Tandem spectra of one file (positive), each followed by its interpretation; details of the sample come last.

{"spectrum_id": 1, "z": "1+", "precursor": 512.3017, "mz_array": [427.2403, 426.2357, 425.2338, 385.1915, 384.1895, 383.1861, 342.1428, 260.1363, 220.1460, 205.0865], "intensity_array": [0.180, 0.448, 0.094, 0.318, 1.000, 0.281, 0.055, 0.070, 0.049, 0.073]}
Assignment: Ion formula probably C30H42NO6+. Another ion of the same compound would help confirm this. tR 5.5 min.

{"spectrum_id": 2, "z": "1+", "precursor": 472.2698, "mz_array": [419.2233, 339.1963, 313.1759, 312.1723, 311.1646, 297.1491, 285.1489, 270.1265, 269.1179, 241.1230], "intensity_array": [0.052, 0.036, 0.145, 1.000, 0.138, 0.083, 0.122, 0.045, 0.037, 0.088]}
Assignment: Fragments: 311.1646 C20H23O3+, 285.1489 C18H21O3+, 241.1230 C16H17O2+. Likely formula C27H34O6 ([M+NH4]+, ion C27H38NO6+). (p = 0.88). tR 5.3 min.

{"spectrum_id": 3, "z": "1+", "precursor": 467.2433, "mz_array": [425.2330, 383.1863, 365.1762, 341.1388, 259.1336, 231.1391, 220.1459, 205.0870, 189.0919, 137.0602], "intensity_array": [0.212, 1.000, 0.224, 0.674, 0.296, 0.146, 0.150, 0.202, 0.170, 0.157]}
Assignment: Neutral losses: C2H2O to 425.2330. Likely formula C28H34O6 ([M+H]+, ion C28H35O6+). (p = 0.86). tR 5.4 min.

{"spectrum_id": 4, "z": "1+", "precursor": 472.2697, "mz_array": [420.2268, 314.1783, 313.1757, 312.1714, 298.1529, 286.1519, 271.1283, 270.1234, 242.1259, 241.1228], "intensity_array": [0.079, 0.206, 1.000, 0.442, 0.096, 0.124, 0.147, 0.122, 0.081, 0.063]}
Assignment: Ion formula probably C27H38NO6+. Another ion of the same compound would help confirm this. Much of the strong signal is not assigned to this ion. tR 5.5 min.

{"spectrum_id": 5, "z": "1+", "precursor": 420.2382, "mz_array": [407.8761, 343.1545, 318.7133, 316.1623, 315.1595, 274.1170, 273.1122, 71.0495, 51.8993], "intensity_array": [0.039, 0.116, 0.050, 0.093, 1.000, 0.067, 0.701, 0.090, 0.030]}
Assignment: Formula candidates: C23H34NO6+ 0.65. If C23H34NO6+: main product ions: 315.1595 C19H23O4+, 273.1122 C16H17O4+. tR 5.5 min.

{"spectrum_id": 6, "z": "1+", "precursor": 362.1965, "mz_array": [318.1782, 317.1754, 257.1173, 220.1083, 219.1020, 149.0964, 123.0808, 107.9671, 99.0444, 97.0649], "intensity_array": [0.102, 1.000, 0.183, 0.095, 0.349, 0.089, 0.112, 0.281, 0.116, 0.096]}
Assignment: Neutral losses: CH3NO to 317.1754. Ion formula probably C20H28NO5+. (p = 0.81). tR 5.1 min.

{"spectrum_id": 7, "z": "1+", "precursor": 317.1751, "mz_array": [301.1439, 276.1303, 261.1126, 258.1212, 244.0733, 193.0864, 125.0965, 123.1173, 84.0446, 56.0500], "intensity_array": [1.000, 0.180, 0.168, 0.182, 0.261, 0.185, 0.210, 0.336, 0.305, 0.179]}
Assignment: Neutral losses: C4H8 to 261.1126. Fragment formulas: 301.1439 C18H21O4+, 261.1126 C15H17O4+, 193.0864 C11H13O3+, 125.0965 C8H13O+, 123.1173 C9H15+. Ion formula probably C19H25O4+. (p = 0.89). tR 5.1 min.

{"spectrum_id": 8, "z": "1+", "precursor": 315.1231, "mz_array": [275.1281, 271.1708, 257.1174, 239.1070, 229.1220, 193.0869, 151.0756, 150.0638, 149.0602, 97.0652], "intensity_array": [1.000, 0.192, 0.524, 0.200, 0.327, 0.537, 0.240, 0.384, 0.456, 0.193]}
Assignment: Neutral losses: C3H2O3 to 229.1220. Peaks explained: 257.1174 C16H17O3+, 193.0869 C11H13O3+. Likely formula C18H18O5 ([M+H]+, ion C18H19O5+). (p = 0.83). tR 5.3 min.

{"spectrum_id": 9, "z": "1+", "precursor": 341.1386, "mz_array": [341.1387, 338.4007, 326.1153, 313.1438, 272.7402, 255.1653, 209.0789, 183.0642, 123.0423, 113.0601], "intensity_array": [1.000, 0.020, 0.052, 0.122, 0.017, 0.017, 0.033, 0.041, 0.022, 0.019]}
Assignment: Neutral losses: CO to 313.1438. Ion formula probably C20H21O5+. tR 5.3 min.

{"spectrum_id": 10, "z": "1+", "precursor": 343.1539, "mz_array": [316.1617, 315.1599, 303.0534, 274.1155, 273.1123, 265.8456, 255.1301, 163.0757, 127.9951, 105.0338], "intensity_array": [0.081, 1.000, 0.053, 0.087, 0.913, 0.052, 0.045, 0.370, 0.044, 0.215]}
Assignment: Neutral losses: CO to 315.1599. Main product ions: 315.1599 C19H23O4+, 273.1123 C16H17O4+. Likely Di(propylene glycol) dibenzoate, CC(COCC(C)OC(=O)c1ccccc1)OC(=O)c1ccccc1 or a close isomer (C20H22O5, [M+H]+). (p = 0.78). tR 5.5 min.
Chance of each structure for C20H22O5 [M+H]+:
0.28 Di(propylene glycol) dibenzoate, CC(COCC(C)OC(=O)c1ccccc1)OC(=O)c1ccccc1
0.13 2-(2-benzoyloxypropoxy)propyl benzoate, CC(COC(=O)c1ccccc1)OCC(C)OC(=O)c1ccccc1
0.06 3-(3-benzoyloxypropoxy)propyl benzoate, O=C(OCCCOCCCOC(=O)c1ccccc1)c1ccccc1
0.53 not listed

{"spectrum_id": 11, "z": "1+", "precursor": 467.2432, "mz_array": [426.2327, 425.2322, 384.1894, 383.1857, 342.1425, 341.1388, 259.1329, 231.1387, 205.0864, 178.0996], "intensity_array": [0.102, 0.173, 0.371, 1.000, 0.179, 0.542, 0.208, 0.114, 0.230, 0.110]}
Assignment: Neutral losses: C2H2O to 425.2322. Fragment formulas: 383.1857 C23H27O5+, 341.1388 C20H21O5+. Likely formula C28H34O6 ([M+H]+, ion C28H35O6+). (p = 0.88). tR 5.2 min.

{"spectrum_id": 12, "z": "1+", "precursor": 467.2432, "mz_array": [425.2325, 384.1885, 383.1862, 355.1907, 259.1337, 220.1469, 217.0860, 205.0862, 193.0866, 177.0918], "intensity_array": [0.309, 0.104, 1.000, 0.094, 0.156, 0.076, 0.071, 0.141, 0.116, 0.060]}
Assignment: Neutral losses: C2H2O to 425.2325. Peaks explained: 425.2325 C26H33O5+, 383.1862 C23H27O5+, 259.1337 C16H19O3+. Ion formula probably C28H35O6+. (p = 0.84). tR 5.5 min.

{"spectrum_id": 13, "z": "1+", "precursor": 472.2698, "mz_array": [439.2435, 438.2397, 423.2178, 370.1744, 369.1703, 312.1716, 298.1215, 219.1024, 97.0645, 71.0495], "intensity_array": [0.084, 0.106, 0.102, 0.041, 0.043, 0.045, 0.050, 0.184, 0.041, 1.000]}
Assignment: Likely formula C27H34O6 ([M+NH4]+, ion C27H38NO6+). This scan alone may not settle the call. (p = 0.76). tR 5.2 min.

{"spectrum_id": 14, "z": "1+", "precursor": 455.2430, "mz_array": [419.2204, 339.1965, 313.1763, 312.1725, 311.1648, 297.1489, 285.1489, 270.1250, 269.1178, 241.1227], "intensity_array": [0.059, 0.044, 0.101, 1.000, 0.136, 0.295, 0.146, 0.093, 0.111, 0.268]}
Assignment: Main product ions: 297.1489 C19H21O3+, 285.1489 C18H21O3+, 241.1227 C16H17O2+. Ion formula probably C27H35O6+. (p = 0.55). tR 5.4 min.

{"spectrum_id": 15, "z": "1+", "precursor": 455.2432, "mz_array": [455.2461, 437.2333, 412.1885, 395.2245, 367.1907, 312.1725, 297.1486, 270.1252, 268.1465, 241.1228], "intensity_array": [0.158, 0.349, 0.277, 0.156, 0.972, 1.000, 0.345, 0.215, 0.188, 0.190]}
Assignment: Neutral losses: H2O to 437.2333. Fragments: 437.2333 C27H33O5+, 367.1907 C23H27O4+. Likely formula C27H34O6 ([M+H]+, ion C27H35O6+). (p = 0.87). tR 5.5 min.

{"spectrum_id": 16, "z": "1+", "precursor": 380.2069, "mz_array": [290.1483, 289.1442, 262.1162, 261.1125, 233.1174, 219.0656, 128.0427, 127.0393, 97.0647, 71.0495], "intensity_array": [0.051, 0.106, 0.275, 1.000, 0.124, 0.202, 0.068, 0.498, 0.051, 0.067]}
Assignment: Neutral losses: C3H9NO2 to 289.1442. Fragments: 289.1442 C17H21O4+, 261.1125 C15H17O4+, 233.1174 C14H17O3+, 219.0656 C12H11O4+, 127.0393 C6H7O3+, 71.0495 C4H7O+. Likely formula C20H26O6 ([M+NH4]+, ion C20H30NO6+). (p = 0.89). tR 5.2 min.

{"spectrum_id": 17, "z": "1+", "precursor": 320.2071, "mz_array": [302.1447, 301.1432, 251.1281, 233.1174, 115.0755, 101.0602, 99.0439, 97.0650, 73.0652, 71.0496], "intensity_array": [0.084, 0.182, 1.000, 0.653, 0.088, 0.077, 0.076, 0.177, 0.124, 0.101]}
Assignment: Peaks explained: 115.0755 C6H11O2+, 97.0650 C6H9O+, 73.0652 C4H9O+, 71.0496 C4H7O+. Ion formula probably C15H30NO6+. Much of the strong signal is not assigned to this ion. tR 5.2 min.

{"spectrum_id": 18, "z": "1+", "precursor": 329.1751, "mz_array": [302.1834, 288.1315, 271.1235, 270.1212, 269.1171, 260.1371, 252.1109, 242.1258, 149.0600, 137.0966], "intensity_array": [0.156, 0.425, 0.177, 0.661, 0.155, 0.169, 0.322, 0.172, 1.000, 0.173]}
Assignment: Main product ions: 269.1171 C17H17O3+, 149.0600 C9H9O2+, 137.0966 C9H13O+. Ion formula probably C20H25O4+. Much of the strong signal is not assigned to this ion. tR 5.4 min.

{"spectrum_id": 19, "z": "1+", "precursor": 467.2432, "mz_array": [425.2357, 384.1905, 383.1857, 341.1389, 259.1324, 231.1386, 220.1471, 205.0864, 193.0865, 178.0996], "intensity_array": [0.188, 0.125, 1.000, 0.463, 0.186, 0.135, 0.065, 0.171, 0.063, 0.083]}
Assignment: Assigned ions: 383.1857 C23H27O5+, 341.1389 C20H21O5+, 259.1324 C16H19O3+. Likely formula C28H34O6 ([M+H]+, ion C28H35O6+). (p = 0.87). tR 5.2 min.

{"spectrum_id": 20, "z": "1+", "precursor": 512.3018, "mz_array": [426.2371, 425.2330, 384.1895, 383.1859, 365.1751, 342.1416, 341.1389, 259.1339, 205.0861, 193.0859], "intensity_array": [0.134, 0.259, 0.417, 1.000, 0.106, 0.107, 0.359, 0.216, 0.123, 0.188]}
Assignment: Likely formula C30H38O6 ([M+NH4]+, ion C30H42NO6+). This scan alone may not settle the call. (p = 0.83). tR 5.3 min.

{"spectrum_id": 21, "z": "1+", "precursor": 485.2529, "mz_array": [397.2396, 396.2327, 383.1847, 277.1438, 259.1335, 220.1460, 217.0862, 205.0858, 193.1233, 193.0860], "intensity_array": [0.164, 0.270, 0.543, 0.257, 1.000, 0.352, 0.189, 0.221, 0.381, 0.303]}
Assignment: Fragment formulas: 383.1847 C23H27O5+, 259.1335 C16H19O3+. Likely formula C28H36O7 ([M+H]+, ion C28H37O7+). (p = 0.85). tR 5.4 min.
Chance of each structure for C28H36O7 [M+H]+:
0.39 CCCc1c(OCCCOc2ccc(C(C)=O)c(OC)c2CCC)ccc2c1OC(C(=O)O)CC2
0.61 not listed

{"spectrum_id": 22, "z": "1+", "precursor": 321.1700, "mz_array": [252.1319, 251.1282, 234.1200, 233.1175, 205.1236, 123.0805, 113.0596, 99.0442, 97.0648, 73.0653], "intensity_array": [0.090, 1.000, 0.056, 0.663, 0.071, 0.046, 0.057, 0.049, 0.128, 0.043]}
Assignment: Fragments: 251.1282 C14H19O4+, 233.1175 C14H17O3+, 205.1236 C13H17O2+, 113.0596 C6H9O2+, 99.0442 C5H7O2+, 97.0648 C6H9O+. Likely formula C18H24O5 ([M+H]+, ion C18H25O5+). (p = 0.86). tR 5.3 min.

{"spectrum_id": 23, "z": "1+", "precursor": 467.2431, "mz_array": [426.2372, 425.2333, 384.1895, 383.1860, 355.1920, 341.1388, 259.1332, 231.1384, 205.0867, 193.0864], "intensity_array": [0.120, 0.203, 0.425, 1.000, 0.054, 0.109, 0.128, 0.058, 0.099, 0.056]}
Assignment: Neutral losses: C2H2O to 425.2333. Assigned ions: 425.2333 C26H33O5+, 383.1860 C23H27O5+, 341.1388 C20H21O5+, 259.1332 C16H19O3+, 231.1384 C15H19O2+, 205.0867 C12H13O3+. Ion formula probably C28H35O6+. (p = 0.84). tR 5.5 min.

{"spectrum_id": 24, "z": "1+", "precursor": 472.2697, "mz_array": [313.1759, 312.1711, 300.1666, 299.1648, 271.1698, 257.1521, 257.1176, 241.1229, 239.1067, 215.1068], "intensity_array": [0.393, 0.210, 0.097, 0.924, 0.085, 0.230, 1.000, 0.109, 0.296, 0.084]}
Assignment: Peaks explained: 299.1648 C19H23O3+, 257.1176 C16H17O3+, 239.1067 C16H15O2+. Likely formula C27H34O6 ([M+NH4]+, ion C27H38NO6+). (p = 0.74). tR 5.4 min.

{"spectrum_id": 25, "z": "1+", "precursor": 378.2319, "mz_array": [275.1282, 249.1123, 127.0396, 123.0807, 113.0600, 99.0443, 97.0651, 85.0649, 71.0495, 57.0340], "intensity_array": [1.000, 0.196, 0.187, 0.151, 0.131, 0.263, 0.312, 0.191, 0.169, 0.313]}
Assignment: Low-mass fragments fit 99.0443 C5H7O2+, 97.0651 C6H9O+, 57.0340 C3H5O+. tR 5.3 min.

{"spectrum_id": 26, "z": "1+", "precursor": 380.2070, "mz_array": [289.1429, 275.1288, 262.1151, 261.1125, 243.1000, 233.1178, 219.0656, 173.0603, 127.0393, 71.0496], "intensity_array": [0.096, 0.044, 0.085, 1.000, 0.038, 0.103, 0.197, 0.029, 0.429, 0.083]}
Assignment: Peaks explained: 261.1125 C15H17O4+, 127.0393 C6H7O3+. Likely formula C20H26O6 ([M+NH4]+, ion C20H30NO6+). (p = 0.89). tR 5.2 min.

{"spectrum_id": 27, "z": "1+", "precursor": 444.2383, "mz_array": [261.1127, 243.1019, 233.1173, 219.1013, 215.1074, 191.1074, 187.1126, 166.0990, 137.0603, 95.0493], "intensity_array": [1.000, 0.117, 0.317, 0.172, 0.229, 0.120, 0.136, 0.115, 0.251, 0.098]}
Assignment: Assigned ions: 261.1127 C15H17O4+, 233.1173 C14H17O3+. Likely formula C25H30O6 ([M+NH4]+, ion C25H34NO6+). (p = 0.85). tR 5.5 min.

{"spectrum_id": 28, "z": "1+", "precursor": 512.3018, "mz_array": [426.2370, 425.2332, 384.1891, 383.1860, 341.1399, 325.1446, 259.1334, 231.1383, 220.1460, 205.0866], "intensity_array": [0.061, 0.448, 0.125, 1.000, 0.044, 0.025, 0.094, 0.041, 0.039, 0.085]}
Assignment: Ion formula probably C30H42NO6+. Another ion of the same compound would help confirm this. (p = 0.59). tR 5.5 min.

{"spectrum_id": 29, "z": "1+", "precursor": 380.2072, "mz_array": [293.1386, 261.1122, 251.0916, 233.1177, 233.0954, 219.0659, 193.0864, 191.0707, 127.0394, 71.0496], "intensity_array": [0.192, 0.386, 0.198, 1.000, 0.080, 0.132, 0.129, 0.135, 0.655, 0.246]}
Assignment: Fragments: 293.1386 C16H21O5+, 261.1122 C15H17O4+, 251.0916 C13H15O5+, 233.1177 C14H17O3+, 127.0394 C6H7O3+, 71.0496 C4H7O+. Likely formula C20H26O6 ([M+NH4]+, ion C20H30NO6+). (p = 0.77). tR 5.5 min.

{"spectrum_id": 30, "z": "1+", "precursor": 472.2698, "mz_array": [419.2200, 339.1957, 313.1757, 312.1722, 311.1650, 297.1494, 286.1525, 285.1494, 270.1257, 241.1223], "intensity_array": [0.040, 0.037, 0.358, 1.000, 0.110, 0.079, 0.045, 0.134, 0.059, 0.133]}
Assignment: Peaks explained: 285.1494 C18H21O3+, 241.1223 C16H17O2+. Likely formula C27H34O6 ([M+NH4]+, ion C27H38NO6+). (p = 0.88). tR 5.4 min.

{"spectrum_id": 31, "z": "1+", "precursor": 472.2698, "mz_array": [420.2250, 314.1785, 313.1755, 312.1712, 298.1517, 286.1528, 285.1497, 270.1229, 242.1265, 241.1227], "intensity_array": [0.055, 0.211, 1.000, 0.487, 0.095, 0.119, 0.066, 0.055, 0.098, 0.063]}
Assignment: Ion formula probably C27H38NO6+. This scan alone may not settle the call. Much of the strong signal is not assigned to this ion. tR 5.4 min.

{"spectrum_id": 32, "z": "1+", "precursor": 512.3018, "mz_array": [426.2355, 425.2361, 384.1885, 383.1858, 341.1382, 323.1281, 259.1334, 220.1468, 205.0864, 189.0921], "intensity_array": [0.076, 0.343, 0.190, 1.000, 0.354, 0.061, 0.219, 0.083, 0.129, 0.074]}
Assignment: Ion formula probably C30H42NO6+. This scan alone may not settle the call. (p = 0.88). tR 5.2 min.

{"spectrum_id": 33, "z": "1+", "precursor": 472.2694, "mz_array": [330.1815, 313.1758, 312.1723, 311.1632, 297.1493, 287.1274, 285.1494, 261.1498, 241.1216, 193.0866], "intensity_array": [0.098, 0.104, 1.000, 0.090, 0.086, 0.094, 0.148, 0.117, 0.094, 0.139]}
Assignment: Fragments: 285.1494 C18H21O3+, 193.0866 C11H13O3+. Likely formula C27H34O6 ([M+NH4]+, ion C27H38NO6+). (p = 0.84). tR 5.4 min.

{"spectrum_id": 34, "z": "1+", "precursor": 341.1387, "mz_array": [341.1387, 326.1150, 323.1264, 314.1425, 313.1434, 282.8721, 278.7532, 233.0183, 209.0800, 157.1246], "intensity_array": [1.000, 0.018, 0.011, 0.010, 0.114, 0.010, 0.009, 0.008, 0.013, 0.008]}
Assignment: Neutral losses: CO to 313.1434. Likely formula C20H20O5 ([M+H]+, ion C20H21O5+). This scan alone may not settle the call. (p = 0.80). tR 5.3 min.

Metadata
Organism or sample type: Homo sapiens
MS platform: Q Exactive
Method: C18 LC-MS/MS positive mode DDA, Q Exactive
Treatment: peroxymonosulfate bleaching
Material: tooth crown (enamel and dentin)
Data set: phase 3 300 human teeth samples
